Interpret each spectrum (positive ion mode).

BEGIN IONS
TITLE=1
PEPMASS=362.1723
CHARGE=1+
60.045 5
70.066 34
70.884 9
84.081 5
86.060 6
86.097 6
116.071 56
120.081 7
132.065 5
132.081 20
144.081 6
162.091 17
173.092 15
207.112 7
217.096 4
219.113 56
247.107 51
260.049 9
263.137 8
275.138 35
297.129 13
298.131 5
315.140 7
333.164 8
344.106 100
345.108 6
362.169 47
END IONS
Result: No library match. Formula: undetermined. Small ions: 173.092 C7H13N2O3+, 144.081 C10H10N+, 132.081 C9H10N+, 120.081 C8H10N+, 116.071 C5H10NO2+, 86.097 C5H12N+, 86.060 C4H8NO+, 84.081 C5H10N+, 70.066 C4H8N+. Commonly read as 70.066 (proline immonium), though other structures fit. Elutes at 340 s.

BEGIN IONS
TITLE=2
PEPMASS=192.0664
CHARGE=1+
128.019 14
139.982 6
146.060 100 C9H8NO+ (loss of CH2O2)
147.064 4
167.977 11
174.055 15 C10H8NO2+ (loss of H2O)
192.066 6 C10H10NO3+ (precursor)
END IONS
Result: Tentatively 5-hydroxyindole-3-acetic acid, O=C(O)Cc1c[nH]c2ccc(O)cc12 (C10H9NO3, [M+H]+). Class: Indoles and derivatives. Elutes at 341 s.
Candidates for C10H9NO3 [M+H]+, with the chance of each: 5-hydroxyindole-3-acetic acid, O=C(O)Cc1c[nH]c2ccc(O)cc12 0.54; (2-oxo-2,3-dihydro-1H-indol-3-yl)acetic acid, O=C(O)CC1C(O)=Nc2ccccc21 0.07; other 0.39

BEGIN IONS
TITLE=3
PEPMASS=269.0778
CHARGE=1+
84.045 6 C4H6NO+
85.029 10 C4H5O2+
102.055 10 C4H8NO2+
112.040 14 C5H6NO2+
130.050 8 C5H8NO3+
139.050 15 C6H7N2O2+
140.034 100 C6H6NO3+
141.038 4
205.061 7 C10H9N2O3+ (loss of CH2O2 + H2O)
207.077 7 C10H11N2O3+ (loss of CH2O3)
223.071 67 C10H11N2O4+ (loss of CH2O2)
224.075 4
227.140 5
251.066 48 C11H11N2O5+ (loss of H2O)
269.076 38 C11H13N2O6+ (precursor)
END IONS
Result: Likely 2-[(3-hydroxypyridine-2-carbonyl)amino]pentanedioic acid, O=C(O)CCC(NC(=O)c1ncccc1O)C(=O)O (C11H12N2O6, [M+H]+). Class: Carboxylic acids and derivatives. Elutes at 341 s.
Candidates for C11H12N2O6 [M+H]+, with the chance of each: 2-[(3-hydroxypyridine-2-carbonyl)amino]pentanedioic acid, O=C(O)CCC(NC(=O)c1ncccc1O)C(=O)O 0.73; other 0.27

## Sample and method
Listed for the study as a whole: Maribacter ulvicola strain DSM 15366, Algoriphagus sp. PR1, Zobellia uliginosa, Labrenzia sp. 011
Medium: marine broth
Extract: SPE with methanol steps (20, 50, 100%)
Project: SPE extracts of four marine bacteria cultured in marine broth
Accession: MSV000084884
